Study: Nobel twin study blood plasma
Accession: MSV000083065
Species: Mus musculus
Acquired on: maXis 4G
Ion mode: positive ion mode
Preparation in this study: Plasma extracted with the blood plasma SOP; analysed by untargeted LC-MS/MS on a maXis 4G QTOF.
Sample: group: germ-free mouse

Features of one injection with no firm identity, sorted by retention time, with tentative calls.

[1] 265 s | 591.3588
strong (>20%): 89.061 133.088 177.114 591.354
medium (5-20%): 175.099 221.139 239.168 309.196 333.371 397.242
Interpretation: Composition C26H55O14+; not identified further. Some main peaks are unassigned, so the spectrum may be mixed.

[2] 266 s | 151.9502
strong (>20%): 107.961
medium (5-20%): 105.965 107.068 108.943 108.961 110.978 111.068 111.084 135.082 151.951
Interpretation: Reads as inorganic or metal-containing ion. A better scan would help confirm this.

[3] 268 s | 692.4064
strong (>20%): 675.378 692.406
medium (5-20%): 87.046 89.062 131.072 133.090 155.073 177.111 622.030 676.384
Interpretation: Composition C30H62NO16+; not identified further. A better scan would help confirm this.

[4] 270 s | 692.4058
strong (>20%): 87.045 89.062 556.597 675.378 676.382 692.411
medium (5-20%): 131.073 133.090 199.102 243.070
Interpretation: Ion formula probably C30H62NO16+. A better scan would help confirm this.

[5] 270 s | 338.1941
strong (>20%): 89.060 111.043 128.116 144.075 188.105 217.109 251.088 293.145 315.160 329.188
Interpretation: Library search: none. No confident formula.

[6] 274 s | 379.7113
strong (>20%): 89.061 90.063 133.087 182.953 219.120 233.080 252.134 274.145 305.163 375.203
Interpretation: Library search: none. No confident formula.

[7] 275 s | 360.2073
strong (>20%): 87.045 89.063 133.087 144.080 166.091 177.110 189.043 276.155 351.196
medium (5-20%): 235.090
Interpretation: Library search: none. No confident formula.

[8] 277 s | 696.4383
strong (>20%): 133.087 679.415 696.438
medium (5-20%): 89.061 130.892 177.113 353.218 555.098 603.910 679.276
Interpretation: [M+NH4]+ of C30H62O16, probably HO-PEG15-OH, OCCOCCOCCOCCOCCOCCOCCOCCOCCOCCOCCOCCOCCOCCOCCO.
